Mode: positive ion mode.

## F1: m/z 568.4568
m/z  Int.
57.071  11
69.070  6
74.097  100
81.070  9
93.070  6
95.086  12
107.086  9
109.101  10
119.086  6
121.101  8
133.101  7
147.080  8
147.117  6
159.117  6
Best ion formula, uncertain: C33H62NO6+. Estimated probability 0.65. Retention time: 501 s.

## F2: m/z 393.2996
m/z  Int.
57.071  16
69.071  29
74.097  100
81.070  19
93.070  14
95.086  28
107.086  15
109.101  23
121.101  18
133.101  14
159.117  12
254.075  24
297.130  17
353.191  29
Best ion formula, uncertain: C24H41O4+. Estimated probability 0.87. Retention time: 502 s.

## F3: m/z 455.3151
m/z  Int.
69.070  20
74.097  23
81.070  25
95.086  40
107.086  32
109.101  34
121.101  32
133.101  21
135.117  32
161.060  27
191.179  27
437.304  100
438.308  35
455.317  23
Ion C29H43O4+, likely [M+H]+ of C29H42O4; structure open. Estimated probability 0.84. Retention time: 502 s.

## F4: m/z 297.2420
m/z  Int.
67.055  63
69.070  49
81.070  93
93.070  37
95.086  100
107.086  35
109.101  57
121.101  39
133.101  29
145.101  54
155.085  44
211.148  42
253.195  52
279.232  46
Losses from the precursor: H2O to 279.232. Tentatively the lipid FA 18:1;O2 (C18H34O4, [M+H-H2O]+). Estimated probability 0.53. Retention time: 503 s.

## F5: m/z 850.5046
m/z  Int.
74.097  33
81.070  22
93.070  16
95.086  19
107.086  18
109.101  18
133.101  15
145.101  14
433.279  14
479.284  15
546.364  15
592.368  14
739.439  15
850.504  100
By mass alone: 95.086 C7H11+, 81.070 C6H9+, 74.097 C4H12N+. No formula scored well. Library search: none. Retention time: 507 s.

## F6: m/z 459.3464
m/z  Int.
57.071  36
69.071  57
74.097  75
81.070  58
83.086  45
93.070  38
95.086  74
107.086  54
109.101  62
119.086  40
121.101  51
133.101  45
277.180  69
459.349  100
Composition C29H47O4+; not identified further. Estimated probability 0.99. Retention time: 508 s.

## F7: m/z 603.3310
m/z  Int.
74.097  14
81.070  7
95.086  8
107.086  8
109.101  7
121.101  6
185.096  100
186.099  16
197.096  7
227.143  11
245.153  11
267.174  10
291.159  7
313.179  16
By mass alone: 107.086 C8H11+, 95.086 C7H11+, 74.097 C4H12N+. No formula scored well. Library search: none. Retention time: 512 s.

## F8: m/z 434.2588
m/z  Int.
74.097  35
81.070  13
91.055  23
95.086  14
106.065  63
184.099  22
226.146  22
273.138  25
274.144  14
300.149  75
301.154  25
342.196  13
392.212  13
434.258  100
Losses from the precursor: C3H6 to 392.212. Best ion formula, uncertain: C30H32N3+. Estimated probability 0.65. Retention time: 512 s.
Chance of each structure for C30H31N3 [M+H]+: CC(C)(C)C1=CCC(C2NN=C(c3ccc(-c4ccccc4)cc3)N2c2ccccc2)C=C1: 38%; other: 62%

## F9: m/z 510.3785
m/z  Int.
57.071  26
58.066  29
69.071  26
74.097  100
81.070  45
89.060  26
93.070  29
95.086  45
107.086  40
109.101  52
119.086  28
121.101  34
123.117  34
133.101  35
Best ion formula, uncertain: C29H52NO6+. Estimated probability 0.79. Retention time: 512 s.

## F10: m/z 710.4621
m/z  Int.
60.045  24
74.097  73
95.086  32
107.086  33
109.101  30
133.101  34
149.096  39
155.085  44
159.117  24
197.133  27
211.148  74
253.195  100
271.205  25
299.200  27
By mass alone: 155.085 C12H11+, 107.086 C8H11+, 74.097 C4H12N+. No formula scored well. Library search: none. Retention time: 514 s.

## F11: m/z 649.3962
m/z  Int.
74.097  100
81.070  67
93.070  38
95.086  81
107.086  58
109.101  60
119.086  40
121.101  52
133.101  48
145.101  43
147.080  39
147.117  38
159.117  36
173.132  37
By mass alone: 95.086 C7H11+, 81.070 C6H9+, 74.097 C4H12N+. No formula scored well. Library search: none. Retention time: 515 s.

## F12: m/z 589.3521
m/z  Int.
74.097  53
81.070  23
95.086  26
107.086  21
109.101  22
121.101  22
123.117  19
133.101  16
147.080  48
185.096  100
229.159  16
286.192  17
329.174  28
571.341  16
By mass alone: 95.086 C7H11+, 81.070 C6H9+, 74.097 C4H12N+. No formula scored well. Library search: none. Retention time: 515 s.

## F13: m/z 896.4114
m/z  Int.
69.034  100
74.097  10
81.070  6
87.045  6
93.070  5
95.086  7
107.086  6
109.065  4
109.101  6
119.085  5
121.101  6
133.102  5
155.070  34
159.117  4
[M+NH4]+ of C40H62O21; best candidate, uncertain: CC(O)CC(=O)OC(C)CC(=O)OC(C)CC(=O)OC(C)CC(=O)OC(C)CC(=O)OC(C)CC(=O)OC(C)CC(=O)OC(C)CC(=O)OC(C)CC(=O)OC(C)CC(=O)O. Likely class: Carboxylic acids and derivatives. This ion alone may not settle the call. Estimated probability 0.64. Retention time: 517 s.

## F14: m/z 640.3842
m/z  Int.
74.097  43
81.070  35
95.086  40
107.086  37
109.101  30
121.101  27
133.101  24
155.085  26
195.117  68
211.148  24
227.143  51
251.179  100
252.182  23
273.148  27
By mass alone: 107.086 C8H11+, 95.086 C7H11+, 74.097 C4H12N+. Candidate ion formulas, none certain: C37H54NO8+ 0.72. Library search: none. Retention time: 518 s.

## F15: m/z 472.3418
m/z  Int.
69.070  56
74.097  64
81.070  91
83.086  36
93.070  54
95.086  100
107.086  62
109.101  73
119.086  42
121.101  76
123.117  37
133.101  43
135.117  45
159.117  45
Best ion formula, uncertain: C29H46NO4+. This spectrum alone may not be enough to confirm it. Estimated probability 0.60. Retention time: 520 s.

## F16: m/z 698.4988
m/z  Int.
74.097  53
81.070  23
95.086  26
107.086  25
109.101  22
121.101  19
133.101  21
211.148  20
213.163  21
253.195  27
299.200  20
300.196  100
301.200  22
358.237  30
By mass alone: 107.086 C8H11+, 95.086 C7H11+, 74.097 C4H12N+. No formula scored well. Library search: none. Retention time: 523 s.

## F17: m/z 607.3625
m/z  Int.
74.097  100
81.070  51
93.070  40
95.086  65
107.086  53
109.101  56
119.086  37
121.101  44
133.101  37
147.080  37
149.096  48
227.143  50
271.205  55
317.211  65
By mass alone: 109.101 C8H13+, 95.086 C7H11+, 74.097 C4H12N+. No formula scored well. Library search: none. Retention time: 524 s.

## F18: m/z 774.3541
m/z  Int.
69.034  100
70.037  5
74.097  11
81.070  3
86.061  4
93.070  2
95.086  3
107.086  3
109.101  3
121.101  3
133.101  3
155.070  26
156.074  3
By mass alone: 155.070 C8H11O3+, 74.097 C4H12N+. No formula scored well. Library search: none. Retention time: 524 s.

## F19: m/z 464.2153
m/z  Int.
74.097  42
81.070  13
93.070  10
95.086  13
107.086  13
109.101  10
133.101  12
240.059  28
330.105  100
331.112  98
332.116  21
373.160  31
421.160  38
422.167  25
By mass alone: 107.086 C8H11+, 81.070 C6H9+, 74.097 C4H12N+. No formula scored well. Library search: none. Retention time: 524 s.

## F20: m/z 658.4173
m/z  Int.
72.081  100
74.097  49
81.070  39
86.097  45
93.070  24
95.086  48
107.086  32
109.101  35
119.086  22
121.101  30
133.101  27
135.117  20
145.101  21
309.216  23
By mass alone: 95.086 C7H11+, 86.097 C5H12N+, 74.097 C4H12N+. Possible markers: 86.097 (leucine or isoleucine immonium). No formula scored well. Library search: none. Retention time: 525 s.

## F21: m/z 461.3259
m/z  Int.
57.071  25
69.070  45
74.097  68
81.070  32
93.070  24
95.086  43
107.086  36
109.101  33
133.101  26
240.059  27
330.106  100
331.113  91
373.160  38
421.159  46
Best ion formula, uncertain: C28H45O5+. This spectrum alone may not be enough to confirm it. Estimated probability 0.55. Retention time: 525 s.

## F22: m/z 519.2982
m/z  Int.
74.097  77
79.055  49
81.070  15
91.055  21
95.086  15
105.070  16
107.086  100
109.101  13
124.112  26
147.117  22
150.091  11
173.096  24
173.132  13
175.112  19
By mass alone: 107.086 C8H11+, 79.055 C6H7+, 74.097 C4H12N+. No formula scored well. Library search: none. Retention time: 525 s.

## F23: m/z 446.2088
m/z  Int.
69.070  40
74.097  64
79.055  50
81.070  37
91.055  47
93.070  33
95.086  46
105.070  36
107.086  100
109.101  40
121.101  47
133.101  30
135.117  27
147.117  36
By mass alone: 107.086 C8H11+, 79.055 C6H7+, 74.097 C4H12N+. No formula scored well. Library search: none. Retention time: 526 s.

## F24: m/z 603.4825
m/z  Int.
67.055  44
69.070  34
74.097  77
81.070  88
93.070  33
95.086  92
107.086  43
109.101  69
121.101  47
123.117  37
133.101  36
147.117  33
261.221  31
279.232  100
By mass alone: 95.086 C7H11+, 81.070 C6H9+, 74.097 C4H12N+. No formula scored well. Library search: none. Retention time: 527 s.

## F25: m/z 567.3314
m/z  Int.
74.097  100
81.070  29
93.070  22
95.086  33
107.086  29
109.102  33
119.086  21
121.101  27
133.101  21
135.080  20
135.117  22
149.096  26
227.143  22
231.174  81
Best ion formula, uncertain: C34H47O7+. Estimated probability 0.58. Retention time: 527 s.

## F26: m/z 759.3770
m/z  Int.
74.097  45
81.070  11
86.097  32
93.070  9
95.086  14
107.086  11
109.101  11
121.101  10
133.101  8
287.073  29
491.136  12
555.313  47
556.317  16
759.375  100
By mass alone: 95.086 C7H11+, 86.097 C5H12N+, 74.097 C4H12N+. Possible markers: 86.097 (leucine or isoleucine immonium). No formula scored well. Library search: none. Retention time: 529 s.

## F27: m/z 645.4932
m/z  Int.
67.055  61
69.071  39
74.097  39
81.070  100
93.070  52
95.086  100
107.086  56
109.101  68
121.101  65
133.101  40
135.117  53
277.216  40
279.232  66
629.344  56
By mass alone: 109.101 C8H13+, 95.086 C7H11+, 81.070 C6H9+. No formula scored well. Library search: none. Retention time: 530 s.

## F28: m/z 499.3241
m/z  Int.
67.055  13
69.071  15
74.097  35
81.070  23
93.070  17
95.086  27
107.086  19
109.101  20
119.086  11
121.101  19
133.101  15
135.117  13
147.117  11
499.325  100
Ion C25H48NaO8+, likely [M+Na]+ of C25H48O8; structure open. This ion alone may not settle the call. Estimated probability 0.85. Retention time: 532 s.

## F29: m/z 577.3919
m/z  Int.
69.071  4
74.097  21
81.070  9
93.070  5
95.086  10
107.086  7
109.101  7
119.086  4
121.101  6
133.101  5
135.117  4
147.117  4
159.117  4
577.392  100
Ion C28H58NaO10+, likely [M+Na]+ of C28H58O10; structure open. Likely class: Organooxygen compounds. This ion alone may not settle the call. Estimated probability 0.87. Retention time: 532 s.

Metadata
Source given for the study: environmental samples
Acquired on: Q Exactive HF
Preparation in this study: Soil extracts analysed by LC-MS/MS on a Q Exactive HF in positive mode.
Setting: forest
Material: forest soil
Method: positive mode LC-MS/MS, Q Exactive HF
Dataset: Tuebingen Forest Soil Meta-Metabolome
Accession: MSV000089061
